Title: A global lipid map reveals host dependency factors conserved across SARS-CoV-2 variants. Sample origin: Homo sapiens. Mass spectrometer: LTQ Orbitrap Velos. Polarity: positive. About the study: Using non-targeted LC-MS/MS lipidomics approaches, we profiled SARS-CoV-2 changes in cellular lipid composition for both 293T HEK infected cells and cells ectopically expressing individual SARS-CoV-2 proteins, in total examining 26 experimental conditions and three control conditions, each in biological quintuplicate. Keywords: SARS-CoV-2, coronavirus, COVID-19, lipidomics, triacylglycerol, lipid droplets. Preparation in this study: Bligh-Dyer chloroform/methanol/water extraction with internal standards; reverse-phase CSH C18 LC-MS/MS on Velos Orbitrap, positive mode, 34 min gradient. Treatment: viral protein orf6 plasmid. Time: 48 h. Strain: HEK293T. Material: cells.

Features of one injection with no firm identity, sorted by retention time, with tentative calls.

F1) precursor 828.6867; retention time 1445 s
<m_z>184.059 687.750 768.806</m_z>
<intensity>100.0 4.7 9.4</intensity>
Ion formula probably C48H95NO7P+. This scan alone may not settle the call.

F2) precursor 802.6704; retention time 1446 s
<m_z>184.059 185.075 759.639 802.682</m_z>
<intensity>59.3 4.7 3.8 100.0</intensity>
Ion formula probably C46H93NO7P+. This scan alone may not settle the call.

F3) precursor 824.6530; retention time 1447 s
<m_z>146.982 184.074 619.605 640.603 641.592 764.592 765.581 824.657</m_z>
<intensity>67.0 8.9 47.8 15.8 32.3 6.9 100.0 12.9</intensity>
<annotation>"C2H5NaO4P+" "" "C41H79O3+" "C41H79NNaO2+" "C43H77O3+" "" "C43H83NaO7P+ (C3H9N lost)" "C46H92NNaO7P+ (precursor)"</annotation>
Ion formula probably C46H92NNaO7P+. Class: Glycerophospholipids. Confidence 0.64.

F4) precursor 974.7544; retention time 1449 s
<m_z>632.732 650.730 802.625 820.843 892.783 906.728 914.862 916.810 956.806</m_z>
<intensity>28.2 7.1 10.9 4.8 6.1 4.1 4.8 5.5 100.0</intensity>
Ion formula probably C54H104NO13+. This scan alone may not settle the call. Some main peaks are unassigned, so the spectrum may be mixed.

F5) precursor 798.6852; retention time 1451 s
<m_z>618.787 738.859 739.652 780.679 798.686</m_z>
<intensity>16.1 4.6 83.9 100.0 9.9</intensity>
Ion formula probably C47H92NO8+.

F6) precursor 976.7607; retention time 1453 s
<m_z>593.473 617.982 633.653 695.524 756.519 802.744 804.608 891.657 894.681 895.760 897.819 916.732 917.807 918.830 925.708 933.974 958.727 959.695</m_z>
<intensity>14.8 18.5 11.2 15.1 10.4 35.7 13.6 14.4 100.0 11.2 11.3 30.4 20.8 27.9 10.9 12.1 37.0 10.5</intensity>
Ion formula probably C54H104NO13+. What was isolated is the M+2 isotope of that ion.

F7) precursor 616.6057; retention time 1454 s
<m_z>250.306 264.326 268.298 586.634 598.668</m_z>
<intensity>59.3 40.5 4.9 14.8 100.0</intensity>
Ion formula C41H78NO2+; adduct and structure open. This scan alone may not settle the call. Some main peaks are unassigned, so the spectrum may be mixed.

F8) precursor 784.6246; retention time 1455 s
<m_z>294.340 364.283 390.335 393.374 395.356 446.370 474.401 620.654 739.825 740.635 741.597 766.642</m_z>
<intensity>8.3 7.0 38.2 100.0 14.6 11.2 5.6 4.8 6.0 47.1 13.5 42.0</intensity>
<annotation>"" "" "" "C26H49O2+" "C28H45N+•" "" "" "" "" "C44H87NO5P+ (CO2 lost)" "" ""</annotation>
Likely the lipid PE O-40:3 (C45H86NO7P, [M+H]+). Confidence 0.89.

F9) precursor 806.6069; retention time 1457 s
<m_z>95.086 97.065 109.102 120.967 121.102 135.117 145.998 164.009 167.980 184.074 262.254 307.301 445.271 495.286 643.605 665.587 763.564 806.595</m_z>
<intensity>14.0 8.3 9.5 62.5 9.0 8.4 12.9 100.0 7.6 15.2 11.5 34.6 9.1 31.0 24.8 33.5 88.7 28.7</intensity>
<annotation>"C7H11+" "C6H9O+" "C8H13+" "" "C9H13+" "C10H15+" "C2H6NNaO3P+" "C2H8NNaO4P+" "" "" "C18H32N+" "C21H39O+" "C21H43NaO6P+" "C25H45NaO6P+" "C43H79O3+" "C43H78NaO3+" "C43H81NaO7P+ (C2H5N lost)" ""</annotation>
Ion formula probably C45H86NNaO7P+. Class: Glycerophospholipids. Confidence 0.65.

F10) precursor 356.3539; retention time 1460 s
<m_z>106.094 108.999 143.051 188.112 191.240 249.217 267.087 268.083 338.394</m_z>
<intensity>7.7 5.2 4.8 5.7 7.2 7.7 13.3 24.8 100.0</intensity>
Ion formula C22H46NO2+; adduct and structure open. Some main peaks are unassigned, so the spectrum may be mixed.

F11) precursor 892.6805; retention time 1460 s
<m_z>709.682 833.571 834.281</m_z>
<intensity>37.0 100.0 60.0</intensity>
Ion formula C50H96NNaO8P+; adduct and structure open. This scan alone may not settle the call. Some main peaks are unassigned, so the spectrum may be mixed.

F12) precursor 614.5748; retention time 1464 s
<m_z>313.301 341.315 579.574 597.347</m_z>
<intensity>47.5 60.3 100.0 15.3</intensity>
Ion formula probably C37H76NO5+. This scan alone may not settle the call. Some main peaks are unassigned, so the spectrum may be mixed.

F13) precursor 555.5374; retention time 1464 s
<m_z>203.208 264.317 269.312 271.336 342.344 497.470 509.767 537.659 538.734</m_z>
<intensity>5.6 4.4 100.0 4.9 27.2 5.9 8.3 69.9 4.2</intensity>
Ion formula probably C35H71O4+. This ion alone may not settle the call. Some main peaks are unassigned, so the spectrum may be mixed.

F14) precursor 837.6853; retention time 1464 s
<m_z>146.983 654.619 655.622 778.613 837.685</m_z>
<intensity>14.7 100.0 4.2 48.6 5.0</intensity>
<annotation>"C2H5NaO4P+" "C42H81NNaO2+" "" "C44H86NNaO6P+ (C3H9N lost)" "C47H95N2NaO6P+ (precursor)"</annotation>
Likely the lipid SM 42:1;O2 (C47H95N2O6P, [M+Na]+). Confidence 0.83.

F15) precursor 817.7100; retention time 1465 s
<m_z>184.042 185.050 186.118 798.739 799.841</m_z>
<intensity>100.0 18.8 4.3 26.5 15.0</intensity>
Ion formula probably C47H96N2O6P+. What was isolated is the M+2 isotope of that ion.
